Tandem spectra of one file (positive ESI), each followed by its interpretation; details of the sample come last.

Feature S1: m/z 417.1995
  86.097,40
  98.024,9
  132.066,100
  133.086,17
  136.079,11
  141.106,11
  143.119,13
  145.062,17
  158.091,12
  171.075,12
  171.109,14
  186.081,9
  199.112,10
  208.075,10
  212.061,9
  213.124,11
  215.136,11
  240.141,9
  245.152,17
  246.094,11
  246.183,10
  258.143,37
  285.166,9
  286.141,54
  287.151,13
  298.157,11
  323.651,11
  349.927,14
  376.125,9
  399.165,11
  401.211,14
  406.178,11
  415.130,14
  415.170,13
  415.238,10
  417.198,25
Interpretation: Likely formula C17H28N4O8 ([M+H]+, ion C17H29N4O8+). This scan alone may not settle the call. Estimated probability 0.92. Observed at 2.2 min.
Annotated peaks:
- 86.097 = C5H12N+
- 98.024 = C4H4NO2+
- 132.066 = C5H10NO3+
- 133.086 = C6H13O3+
- 143.119 = C7H15N2O+
- 199.112 = C14H15O+
- 208.075 = C14H10NO+
- 213.124 = C10H17N2O3+
- 245.152 = C14H19N3O+•
- 246.094 = C5H16N3O8+
- 246.183 = C11H24N3O3+
- 285.166 = C10H25N2O7+
- 286.141 = C12H20N3O5+
- 287.151 = C15H19N4O2+
- 399.165 = C17H25N3O8+•
- 417.198 = precursor
Structure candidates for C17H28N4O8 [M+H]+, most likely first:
- CCC(C)C(NC(=O)C(CC(=O)O)NC(=O)CN)C(=O)N1CC(O)CC1C(=O)O (in silico), p=0.07
- CC(C)CC(NC(=O)CNC(=O)C(N)CC(=O)O)C(=O)N1CC(O)CC1C(=O)O (in silico), p=0.06
- CCC(C)C(NC(=O)CNC(=O)C(N)CC(=O)O)C(=O)N1CC(O)CC1C(=O)O (in silico), p=0.04
- other, p=0.83

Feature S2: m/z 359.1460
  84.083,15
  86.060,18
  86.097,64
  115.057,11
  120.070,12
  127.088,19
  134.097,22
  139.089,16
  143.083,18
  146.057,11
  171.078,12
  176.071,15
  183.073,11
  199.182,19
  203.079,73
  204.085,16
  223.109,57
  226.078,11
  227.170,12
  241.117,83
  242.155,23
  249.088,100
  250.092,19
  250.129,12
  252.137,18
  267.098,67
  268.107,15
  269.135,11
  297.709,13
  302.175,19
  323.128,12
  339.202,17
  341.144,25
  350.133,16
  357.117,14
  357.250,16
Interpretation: Fragments with one fitting formula: 134.097 C9H12N+, 86.097 C5H12N+, 86.060 C4H8NO+. Possible markers: 86.097 (leucine or isoleucine immonium). Observed at 2.3 min.

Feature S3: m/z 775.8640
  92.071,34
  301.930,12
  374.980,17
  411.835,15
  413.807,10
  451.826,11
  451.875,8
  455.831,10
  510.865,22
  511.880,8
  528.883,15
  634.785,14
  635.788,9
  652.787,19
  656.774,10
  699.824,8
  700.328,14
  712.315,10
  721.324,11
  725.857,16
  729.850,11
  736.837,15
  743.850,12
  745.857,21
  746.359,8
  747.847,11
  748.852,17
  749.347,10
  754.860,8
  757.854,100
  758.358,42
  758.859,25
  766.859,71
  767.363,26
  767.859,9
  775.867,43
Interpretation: Neutral losses: H2O to 757.854, HCN to 748.852, CH2O to 745.857. Fragments with one fitting formula: 92.071 C3H10NO2+. Observed at 2.4 min.

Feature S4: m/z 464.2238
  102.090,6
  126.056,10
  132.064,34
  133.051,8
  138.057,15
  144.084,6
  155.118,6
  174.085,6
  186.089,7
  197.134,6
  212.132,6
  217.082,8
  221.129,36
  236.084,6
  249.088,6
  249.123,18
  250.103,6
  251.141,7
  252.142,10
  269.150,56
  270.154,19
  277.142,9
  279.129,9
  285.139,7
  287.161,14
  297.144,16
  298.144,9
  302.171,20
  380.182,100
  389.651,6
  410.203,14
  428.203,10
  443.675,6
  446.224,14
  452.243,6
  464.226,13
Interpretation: Neutral losses: 2 H2O to 428.203, C6H10O5 to 302.171. Fragments with one fitting formula: 155.118 C8H15N2O+. Observed at 2.2 min.

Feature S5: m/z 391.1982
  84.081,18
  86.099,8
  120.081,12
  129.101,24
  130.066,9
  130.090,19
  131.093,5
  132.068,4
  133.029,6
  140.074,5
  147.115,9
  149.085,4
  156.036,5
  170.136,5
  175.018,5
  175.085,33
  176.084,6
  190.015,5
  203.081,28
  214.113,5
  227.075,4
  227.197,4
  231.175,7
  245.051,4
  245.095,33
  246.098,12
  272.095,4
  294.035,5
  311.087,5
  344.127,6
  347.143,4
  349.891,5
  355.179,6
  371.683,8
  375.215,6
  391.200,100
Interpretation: Tentative composition C19H27N4O5+. This scan alone may not settle the call. Observed at 2.1 min.

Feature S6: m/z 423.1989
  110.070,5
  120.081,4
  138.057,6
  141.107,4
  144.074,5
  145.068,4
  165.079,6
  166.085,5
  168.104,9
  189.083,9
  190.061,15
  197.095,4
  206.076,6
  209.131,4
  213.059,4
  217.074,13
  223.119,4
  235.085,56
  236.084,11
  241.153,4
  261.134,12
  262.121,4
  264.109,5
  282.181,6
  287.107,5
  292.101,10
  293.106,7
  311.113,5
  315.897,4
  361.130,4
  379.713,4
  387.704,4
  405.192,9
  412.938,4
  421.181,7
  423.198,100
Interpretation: Neutral losses: C2H8NO4P to 282.181. Fragments with one fitting formula: 120.081 C8H10N+. Observed at 2.2 min.

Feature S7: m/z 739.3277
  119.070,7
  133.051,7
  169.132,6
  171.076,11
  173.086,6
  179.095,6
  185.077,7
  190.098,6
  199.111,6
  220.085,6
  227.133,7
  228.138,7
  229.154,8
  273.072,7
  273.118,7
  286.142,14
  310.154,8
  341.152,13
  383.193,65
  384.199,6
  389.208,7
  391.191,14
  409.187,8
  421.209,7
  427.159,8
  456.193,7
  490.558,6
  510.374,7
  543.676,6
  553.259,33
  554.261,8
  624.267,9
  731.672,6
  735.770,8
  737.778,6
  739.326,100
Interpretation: Tentative composition C31H47N8O13+. Another ion of the same compound would help confirm this. Estimated probability 0.52. Observed at 2.2 min.
Annotated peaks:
- 119.070 = C5H11O3+
- 133.051 = C6H5N4+
- 171.076 = C7H11N2O3+
- 185.077 = C4H13N2O6+
- 190.098 = C10H12N3O+
- 228.138 = C15H18NO+
- 273.072 = C10H13N2O7+
- 286.142 = C13H16N7O+
- 310.154 = C18H20N3O2+
- 456.193 = C15H30N5O11+
- 739.326 = precursor

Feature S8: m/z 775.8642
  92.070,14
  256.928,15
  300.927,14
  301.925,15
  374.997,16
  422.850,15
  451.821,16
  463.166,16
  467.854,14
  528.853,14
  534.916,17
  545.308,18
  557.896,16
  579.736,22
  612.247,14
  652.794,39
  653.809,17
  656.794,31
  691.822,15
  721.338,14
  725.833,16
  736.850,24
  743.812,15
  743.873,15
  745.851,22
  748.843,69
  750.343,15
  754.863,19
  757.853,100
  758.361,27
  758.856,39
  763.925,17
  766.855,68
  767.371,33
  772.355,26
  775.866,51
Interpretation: Neutral losses: H2O to 757.853. Fragments with one fitting formula: 92.070 C3H10NO2+. Observed at 2.4 min.

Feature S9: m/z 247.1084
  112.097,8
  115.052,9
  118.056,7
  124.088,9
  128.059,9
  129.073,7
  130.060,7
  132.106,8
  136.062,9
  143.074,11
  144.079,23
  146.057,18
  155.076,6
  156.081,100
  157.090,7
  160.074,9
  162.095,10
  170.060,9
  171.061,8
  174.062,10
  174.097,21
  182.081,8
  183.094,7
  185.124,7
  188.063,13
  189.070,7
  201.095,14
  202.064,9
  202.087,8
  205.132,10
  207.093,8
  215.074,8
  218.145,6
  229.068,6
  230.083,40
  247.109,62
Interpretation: Tentative composition C13H15N2O3+. Estimated probability 0.88. Observed at 2.4 min.
Annotated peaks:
- 143.074 = C10H9N+•
- 156.081 = C11H10N+ (loss of C2H5NO3)
- 170.060 = C11H8NO+ (loss of C2H7NO2)
- 182.081 = C9H12NO3+ (loss of C4H3N)
- 202.087 = C12H12NO2+ (loss of CH3NO)
- 230.083 = C13H12NO3+ (loss of NH3)
- 247.109 = precursor
Structure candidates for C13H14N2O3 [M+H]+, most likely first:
- Hyrtioreticulin C, CC1NC(C(=O)O)Cc2c[nH]c3ccc(O)c1c23, p=0.13
- other, p=0.87

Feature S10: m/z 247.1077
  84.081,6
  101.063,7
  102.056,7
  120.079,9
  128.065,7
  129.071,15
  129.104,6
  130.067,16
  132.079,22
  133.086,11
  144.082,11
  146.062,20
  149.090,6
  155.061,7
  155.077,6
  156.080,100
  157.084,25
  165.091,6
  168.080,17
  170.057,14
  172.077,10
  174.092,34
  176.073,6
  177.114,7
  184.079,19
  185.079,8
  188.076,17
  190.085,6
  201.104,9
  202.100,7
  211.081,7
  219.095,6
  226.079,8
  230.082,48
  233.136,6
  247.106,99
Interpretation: Neutral losses: NH3 to 230.082. Fragments with one fitting formula: 144.082 C10H10N+, 129.071 C10H9+, 84.081 C5H10N+. Observed at 2.4 min.

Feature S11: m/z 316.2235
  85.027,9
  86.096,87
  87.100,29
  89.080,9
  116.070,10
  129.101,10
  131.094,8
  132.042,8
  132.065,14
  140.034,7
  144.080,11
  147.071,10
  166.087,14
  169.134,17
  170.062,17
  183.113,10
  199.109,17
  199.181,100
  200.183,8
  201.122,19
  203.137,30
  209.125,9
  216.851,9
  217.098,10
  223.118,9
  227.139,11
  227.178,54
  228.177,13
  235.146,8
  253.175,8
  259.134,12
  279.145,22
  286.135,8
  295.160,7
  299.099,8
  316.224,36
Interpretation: Likely formula C15H29N3O4 ([M+H]+, ion C15H30N3O4+). This scan alone may not settle the call. Estimated probability 0.75. Observed at 2.4 min.
Annotated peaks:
- 86.096 = C5H12N+
- 132.065 = C5H10NO3+
- 140.034 = C6H6NO3+
- 166.087 = C9H12NO2+
- 169.134 = C9H17N2O+
- 183.113 = C9H15N2O2+
- 199.109 = C9H15N2O3+
- 199.181 = C11H23N2O+
- 227.139 = C11H19N2O3+ (loss of C4H11NO)
- 235.146 = C13H19N2O2+ (loss of C2H11NO2)
- 316.224 = precursor
Structure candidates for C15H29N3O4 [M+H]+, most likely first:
- Leu-Leu-Ala, CC(C)CC(N)C(=O)NC(CC(C)C)C(=O)NC(C)C(=O)O, p=0.16
- Ile-Leu-Ala, CCC(C)C(N)C(=O)NC(CC(C)C)C(=O)NC(C)C(=O)O, p=0.09
- Leu-Ile-Ala, CCC(C)C(NC(=O)C(N)CC(C)C)C(=O)NC(C)C(=O)O, p=0.06
- Ile-Ile-Ala, CCC(C)C(N)C(=O)NC(C(=O)NC(C)C(=O)O)C(C)CC, p=0.06
- Leu-Ala-Leu, CC(C)CC(N)C(=O)NC(C)C(=O)NC(CC(C)C)C(=O)O, p=0.03
- other, p=0.60

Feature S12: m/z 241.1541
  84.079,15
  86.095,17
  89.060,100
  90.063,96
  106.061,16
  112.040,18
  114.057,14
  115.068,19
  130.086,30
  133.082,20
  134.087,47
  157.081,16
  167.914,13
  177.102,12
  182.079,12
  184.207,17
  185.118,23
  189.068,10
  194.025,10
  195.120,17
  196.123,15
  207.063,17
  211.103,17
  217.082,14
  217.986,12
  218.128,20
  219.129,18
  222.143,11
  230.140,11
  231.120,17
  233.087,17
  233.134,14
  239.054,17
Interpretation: Fragments with one fitting formula: 112.040 C5H6NO2+, 89.060 C4H9O2+. Possible markers: 89.060 (polyethylene glycol unit). Observed at 2.2 min.

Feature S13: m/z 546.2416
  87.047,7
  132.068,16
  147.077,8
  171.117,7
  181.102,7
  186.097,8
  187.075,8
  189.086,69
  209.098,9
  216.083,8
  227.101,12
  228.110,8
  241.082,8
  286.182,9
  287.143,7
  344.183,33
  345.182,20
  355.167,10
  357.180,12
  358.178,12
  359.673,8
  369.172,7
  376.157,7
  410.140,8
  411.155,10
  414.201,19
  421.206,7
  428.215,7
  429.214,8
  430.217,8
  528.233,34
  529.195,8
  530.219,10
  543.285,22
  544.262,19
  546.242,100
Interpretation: Neutral losses: H2O to 528.233, C5H8O4 to 414.201. Fragments with one fitting formula: 171.117 C13H15+. Observed at 2.3 min.

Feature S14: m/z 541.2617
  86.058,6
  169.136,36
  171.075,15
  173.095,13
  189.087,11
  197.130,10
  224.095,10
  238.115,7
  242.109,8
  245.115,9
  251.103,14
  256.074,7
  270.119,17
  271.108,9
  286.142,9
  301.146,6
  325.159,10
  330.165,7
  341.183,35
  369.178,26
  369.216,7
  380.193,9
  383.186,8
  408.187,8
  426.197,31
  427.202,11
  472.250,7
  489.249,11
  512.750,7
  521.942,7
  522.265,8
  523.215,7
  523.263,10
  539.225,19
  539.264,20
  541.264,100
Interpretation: Likely formula C23H36N6O9 ([M+H]+, ion C23H37N6O9+). Class: Polypeptides. This scan alone may not settle the call. Estimated probability 0.89. Observed at 2.4 min.
Annotated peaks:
- 171.075 = C5H9N5O2+•
- 173.095 = C10H11N3+•
- 189.087 = C7H13N2O4+
- 224.095 = C14H12N2O+•
- 238.115 = C6H16N5O5+
- 242.109 = C5H16N5O6+
- 245.115 = C11H13N6O+
- 271.108 = C15H15N2O3+
- 341.183 = C15H25N4O5+
- 369.178 = C16H25N4O6+
- 383.186 = C21H25N3O4+•
- 408.187 = C18H26N5O6+
- 426.197 = C18H28N5O7+
- 541.264 = precursor

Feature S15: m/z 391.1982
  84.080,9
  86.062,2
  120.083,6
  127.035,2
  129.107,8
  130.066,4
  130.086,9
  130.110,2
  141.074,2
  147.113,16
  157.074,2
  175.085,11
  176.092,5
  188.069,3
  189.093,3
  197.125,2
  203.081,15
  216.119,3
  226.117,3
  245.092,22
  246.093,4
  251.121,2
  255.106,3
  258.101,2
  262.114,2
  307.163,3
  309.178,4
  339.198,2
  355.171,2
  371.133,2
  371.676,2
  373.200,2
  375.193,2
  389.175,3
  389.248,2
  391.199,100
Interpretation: Tentative composition C19H27N4O5+. This scan alone may not settle the call. Observed at 2.2 min.

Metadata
Organism or sample type: Homo sapiens
Acquired on: maXis impact HD
Method: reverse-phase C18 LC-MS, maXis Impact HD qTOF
Extract: 90% ethanol-water
Material: stool (fecal swab)
Title: American Gut Phase 1 - Metabolomics
